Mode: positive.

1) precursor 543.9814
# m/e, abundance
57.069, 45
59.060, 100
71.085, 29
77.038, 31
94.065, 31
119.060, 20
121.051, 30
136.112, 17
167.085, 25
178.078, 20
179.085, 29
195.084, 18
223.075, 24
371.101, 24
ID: Small ions: 136.112 C9H14N+, 94.065 C6H8N+, 71.085 C5H11+, 59.060 C2H7N2+. Retention 1155 s.

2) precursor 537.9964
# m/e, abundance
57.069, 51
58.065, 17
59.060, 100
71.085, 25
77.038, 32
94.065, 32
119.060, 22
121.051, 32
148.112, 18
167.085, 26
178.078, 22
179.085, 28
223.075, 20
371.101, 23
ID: Small ions: 148.112 C10H14N+, 94.065 C6H8N+, 77.038 C6H5+, 71.085 C5H11+, 59.060 C2H7N2+, 58.065 C3H8N+. Retention 1158 s.

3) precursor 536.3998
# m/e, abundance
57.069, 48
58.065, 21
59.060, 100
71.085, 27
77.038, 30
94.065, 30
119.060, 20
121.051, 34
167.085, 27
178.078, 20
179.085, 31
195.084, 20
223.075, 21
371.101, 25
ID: Small ions: 119.060 C7H7N2+, 94.065 C6H8N+, 77.038 C6H5+, 71.085 C5H11+, 59.060 C2H7N2+, 58.065 C3H8N+. Retention 1154 s.

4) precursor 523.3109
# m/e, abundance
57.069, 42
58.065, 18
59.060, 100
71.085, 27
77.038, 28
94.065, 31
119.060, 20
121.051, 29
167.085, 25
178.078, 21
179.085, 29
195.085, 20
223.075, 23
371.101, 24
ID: Small ions: 119.060 C7H7N2+, 94.065 C6H8N+, 71.085 C5H11+, 59.060 C2H7N2+, 58.065 C3H8N+. Retention 1151 s.

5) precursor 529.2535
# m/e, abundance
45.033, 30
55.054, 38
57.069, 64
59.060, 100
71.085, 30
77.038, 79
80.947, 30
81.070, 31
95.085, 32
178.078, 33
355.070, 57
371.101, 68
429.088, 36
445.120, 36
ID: Small ions: 95.085 C7H11+, 81.070 C6H9+, 77.038 C6H5+, 71.085 C5H11+, 59.060 C2H7N2+. Retention 1158 s.

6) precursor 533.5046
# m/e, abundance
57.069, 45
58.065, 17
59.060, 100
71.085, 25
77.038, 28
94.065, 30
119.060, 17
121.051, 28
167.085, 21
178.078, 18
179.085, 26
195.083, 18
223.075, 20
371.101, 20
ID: Small ions: 94.065 C6H8N+, 77.038 C6H5+, 71.085 C5H11+, 59.060 C2H7N2+, 58.065 C3H8N+. Retention 1157 s.

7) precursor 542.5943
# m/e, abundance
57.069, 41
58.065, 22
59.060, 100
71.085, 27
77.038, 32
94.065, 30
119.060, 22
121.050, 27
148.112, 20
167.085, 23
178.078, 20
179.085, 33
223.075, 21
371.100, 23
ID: Small ions: 148.112 C10H14N+, 119.060 C7H7N2+, 94.065 C6H8N+, 77.038 C6H5+, 71.085 C5H11+, 59.060 C2H7N2+, 58.065 C3H8N+. Retention 1160 s.

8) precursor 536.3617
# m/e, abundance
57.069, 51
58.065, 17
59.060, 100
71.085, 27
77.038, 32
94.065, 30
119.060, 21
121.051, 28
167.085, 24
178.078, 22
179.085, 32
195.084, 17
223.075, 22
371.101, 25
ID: Small ions: 94.065 C6H8N+, 71.085 C5H11+, 59.060 C2H7N2+, 58.065 C3H8N+. Retention 1154 s.

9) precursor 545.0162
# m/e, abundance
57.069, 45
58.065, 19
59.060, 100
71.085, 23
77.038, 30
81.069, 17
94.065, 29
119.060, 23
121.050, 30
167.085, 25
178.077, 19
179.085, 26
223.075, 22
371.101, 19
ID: Small ions: 94.065 C6H8N+, 81.069 C6H9+, 71.085 C5H11+, 59.060 C2H7N2+, 58.065 C3H8N+. Retention 1161 s.

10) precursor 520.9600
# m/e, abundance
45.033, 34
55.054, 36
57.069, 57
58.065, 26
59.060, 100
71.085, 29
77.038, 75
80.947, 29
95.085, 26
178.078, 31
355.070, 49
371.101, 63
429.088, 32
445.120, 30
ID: Small ions: 95.085 C7H11+, 77.038 C6H5+, 71.085 C5H11+, 59.060 C2H7N2+, 58.065 C3H8N+. Retention 1160 s.

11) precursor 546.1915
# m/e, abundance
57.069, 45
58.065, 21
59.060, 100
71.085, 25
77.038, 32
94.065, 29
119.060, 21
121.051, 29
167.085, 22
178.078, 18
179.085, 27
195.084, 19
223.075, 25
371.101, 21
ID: Small ions: 119.060 C7H7N2+, 94.065 C6H8N+, 77.038 C6H5+, 71.085 C5H11+, 59.060 C2H7N2+, 58.065 C3H8N+. Retention 1150 s.

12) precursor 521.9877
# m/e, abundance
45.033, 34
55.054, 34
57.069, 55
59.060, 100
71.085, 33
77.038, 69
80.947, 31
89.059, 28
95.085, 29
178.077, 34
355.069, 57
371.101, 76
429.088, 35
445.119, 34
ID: Small ions: 77.038 C6H5+, 71.085 C5H11+, 59.060 C2H7N2+. Retention 1154 s.

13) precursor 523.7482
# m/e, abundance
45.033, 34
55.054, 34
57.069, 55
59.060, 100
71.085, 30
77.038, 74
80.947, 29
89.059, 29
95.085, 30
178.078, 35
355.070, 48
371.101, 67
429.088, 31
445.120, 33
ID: Small ions: 95.085 C7H11+, 89.059 C4H9O2+, 77.038 C6H5+, 71.085 C5H11+, 59.060 C2H7N2+. Possible markers: 89.059 (polyethylene glycol unit). Retention 1159 s.

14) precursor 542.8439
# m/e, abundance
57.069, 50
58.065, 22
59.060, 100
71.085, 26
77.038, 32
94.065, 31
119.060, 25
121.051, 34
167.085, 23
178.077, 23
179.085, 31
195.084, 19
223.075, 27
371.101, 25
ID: Small ions: 119.060 C7H7N2+, 94.065 C6H8N+, 77.038 C6H5+, 71.085 C5H11+, 59.060 C2H7N2+, 58.065 C3H8N+. Retention 1156 s.

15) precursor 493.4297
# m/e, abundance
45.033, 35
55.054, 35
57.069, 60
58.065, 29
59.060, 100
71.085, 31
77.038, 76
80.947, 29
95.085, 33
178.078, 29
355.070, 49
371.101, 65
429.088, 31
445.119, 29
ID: Small ions: 95.085 C7H11+, 77.038 C6H5+, 71.085 C5H11+, 59.060 C2H7N2+, 58.065 C3H8N+. Retention 1162 s.

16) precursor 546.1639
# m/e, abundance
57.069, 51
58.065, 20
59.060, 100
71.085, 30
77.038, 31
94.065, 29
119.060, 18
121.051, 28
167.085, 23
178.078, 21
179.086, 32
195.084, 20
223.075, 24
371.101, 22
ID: Small ions: 119.060 C7H7N2+, 94.065 C6H8N+, 77.038 C6H5+, 71.085 C5H11+, 59.060 C2H7N2+, 58.065 C3H8N+. Retention 1159 s.

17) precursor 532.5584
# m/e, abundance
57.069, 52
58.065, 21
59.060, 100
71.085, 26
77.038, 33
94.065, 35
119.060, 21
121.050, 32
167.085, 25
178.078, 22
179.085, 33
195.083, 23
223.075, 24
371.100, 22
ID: Small ions: 119.060 C7H7N2+, 94.065 C6H8N+, 71.085 C5H11+, 59.060 C2H7N2+, 58.065 C3H8N+. Retention 1150 s.

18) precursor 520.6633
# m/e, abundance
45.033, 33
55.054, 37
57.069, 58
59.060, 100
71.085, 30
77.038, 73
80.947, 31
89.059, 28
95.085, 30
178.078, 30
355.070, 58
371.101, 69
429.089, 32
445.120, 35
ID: Small ions: 95.085 C7H11+, 89.059 C4H9O2+, 77.038 C6H5+, 71.085 C5H11+, 59.060 C2H7N2+. Possible markers: 89.059 (polyethylene glycol unit). Retention 1158 s.

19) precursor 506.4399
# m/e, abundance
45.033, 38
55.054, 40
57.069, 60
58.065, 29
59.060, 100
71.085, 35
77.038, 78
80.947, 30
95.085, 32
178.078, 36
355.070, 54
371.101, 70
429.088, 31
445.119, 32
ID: Small ions: 77.038 C6H5+, 71.085 C5H11+, 59.060 C2H7N2+, 58.065 C3H8N+. Retention 1161 s.

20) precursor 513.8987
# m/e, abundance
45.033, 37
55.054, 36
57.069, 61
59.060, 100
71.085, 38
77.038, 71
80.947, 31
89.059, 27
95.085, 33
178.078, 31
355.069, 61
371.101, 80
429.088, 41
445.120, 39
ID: Small ions: 95.085 C7H11+, 89.059 C4H9O2+, 77.038 C6H5+, 71.085 C5H11+, 59.060 C2H7N2+. Possible markers: 89.059 (polyethylene glycol unit). Retention 1153 s.

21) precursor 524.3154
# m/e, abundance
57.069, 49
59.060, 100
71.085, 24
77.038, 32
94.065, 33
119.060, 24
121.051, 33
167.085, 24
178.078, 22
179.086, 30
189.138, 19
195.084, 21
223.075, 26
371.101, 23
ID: Small ions: 94.065 C6H8N+, 71.085 C5H11+, 59.060 C2H7N2+. Retention 1157 s.

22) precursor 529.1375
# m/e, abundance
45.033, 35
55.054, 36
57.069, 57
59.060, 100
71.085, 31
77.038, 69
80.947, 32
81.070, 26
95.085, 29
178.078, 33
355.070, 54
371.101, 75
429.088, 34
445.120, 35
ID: Small ions: 95.085 C7H11+, 81.070 C6H9+, 71.085 C5H11+, 59.060 C2H7N2+. Retention 1157 s.

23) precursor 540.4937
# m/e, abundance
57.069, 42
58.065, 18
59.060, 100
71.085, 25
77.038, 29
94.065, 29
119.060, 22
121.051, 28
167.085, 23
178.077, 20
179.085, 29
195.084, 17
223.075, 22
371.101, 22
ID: Small ions: 119.060 C7H7N2+, 94.065 C6H8N+, 71.085 C5H11+, 59.060 C2H7N2+, 58.065 C3H8N+. Retention 1160 s.

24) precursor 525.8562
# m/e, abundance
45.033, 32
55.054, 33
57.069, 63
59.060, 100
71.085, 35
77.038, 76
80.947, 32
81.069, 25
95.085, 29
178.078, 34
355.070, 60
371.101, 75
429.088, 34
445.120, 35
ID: Small ions: 77.038 C6H5+, 71.085 C5H11+, 59.060 C2H7N2+. Retention 1152 s.

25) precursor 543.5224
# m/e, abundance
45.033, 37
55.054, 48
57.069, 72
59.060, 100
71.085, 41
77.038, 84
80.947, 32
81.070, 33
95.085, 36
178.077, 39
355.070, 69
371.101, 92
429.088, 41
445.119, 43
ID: Small ions: 81.070 C6H9+, 77.038 C6H5+, 71.085 C5H11+, 59.060 C2H7N2+. Retention 1151 s.

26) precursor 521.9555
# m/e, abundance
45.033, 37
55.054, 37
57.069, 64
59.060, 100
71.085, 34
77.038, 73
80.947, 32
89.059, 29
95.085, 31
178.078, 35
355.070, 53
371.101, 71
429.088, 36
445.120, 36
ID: Small ions: 95.085 C7H11+, 89.059 C4H9O2+, 77.038 C6H5+, 71.085 C5H11+, 59.060 C2H7N2+. Possible markers: 89.059 (polyethylene glycol unit). Retention 1156 s.

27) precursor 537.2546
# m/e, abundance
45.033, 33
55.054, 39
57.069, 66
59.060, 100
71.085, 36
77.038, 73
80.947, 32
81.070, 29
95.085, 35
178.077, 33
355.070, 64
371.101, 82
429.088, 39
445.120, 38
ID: Small ions: 95.085 C7H11+, 81.070 C6H9+, 77.038 C6H5+, 71.085 C5H11+, 59.060 C2H7N2+. Retention 1149 s.

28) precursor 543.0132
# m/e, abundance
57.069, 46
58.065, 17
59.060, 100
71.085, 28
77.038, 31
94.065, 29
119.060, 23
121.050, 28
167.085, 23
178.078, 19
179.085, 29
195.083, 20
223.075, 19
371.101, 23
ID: Small ions: 94.065 C6H8N+, 71.085 C5H11+, 59.060 C2H7N2+, 58.065 C3H8N+. Retention 1152 s.

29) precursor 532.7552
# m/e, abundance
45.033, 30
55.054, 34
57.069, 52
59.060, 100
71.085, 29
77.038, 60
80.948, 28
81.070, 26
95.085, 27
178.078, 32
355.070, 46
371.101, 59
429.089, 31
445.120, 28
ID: Small ions: 95.085 C7H11+, 81.070 C6H9+, 77.038 C6H5+, 71.085 C5H11+, 59.060 C2H7N2+. Retention 1162 s.

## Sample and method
Study organism: Water
Study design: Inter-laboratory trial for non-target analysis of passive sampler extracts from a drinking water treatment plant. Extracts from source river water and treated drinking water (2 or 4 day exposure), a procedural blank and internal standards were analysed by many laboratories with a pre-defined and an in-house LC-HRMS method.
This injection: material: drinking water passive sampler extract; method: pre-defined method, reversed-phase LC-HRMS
Keywords: Network
